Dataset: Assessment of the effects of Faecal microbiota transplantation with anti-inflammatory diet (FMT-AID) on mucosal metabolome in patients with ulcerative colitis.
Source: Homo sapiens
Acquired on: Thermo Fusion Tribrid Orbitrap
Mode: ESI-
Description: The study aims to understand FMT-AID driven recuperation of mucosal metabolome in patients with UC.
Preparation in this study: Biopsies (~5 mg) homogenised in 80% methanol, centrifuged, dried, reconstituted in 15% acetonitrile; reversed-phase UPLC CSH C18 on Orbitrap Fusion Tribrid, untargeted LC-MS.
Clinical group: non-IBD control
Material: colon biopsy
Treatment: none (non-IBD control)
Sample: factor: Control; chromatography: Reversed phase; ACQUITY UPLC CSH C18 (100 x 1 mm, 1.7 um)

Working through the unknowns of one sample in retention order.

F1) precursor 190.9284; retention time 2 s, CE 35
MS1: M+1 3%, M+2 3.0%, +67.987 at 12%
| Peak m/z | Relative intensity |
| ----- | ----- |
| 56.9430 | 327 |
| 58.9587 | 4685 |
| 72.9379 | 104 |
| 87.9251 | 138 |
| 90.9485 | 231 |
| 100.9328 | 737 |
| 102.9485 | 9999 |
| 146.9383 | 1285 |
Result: Likely inorganic or metal-containing ion. Estimated probability 0.80.

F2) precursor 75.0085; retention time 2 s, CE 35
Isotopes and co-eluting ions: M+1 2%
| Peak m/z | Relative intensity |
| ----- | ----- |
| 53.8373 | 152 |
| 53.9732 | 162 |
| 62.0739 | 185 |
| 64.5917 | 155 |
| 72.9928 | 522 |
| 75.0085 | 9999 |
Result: Best ion formula, uncertain: C2H3O3-.

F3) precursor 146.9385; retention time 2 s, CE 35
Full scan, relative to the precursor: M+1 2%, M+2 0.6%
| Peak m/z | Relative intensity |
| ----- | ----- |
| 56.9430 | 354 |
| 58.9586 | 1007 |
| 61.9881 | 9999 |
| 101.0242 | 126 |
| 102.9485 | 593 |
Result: Likely iron adduct ion: FeC2H3O4-. This scan alone may not settle the call. Estimated probability 0.94.
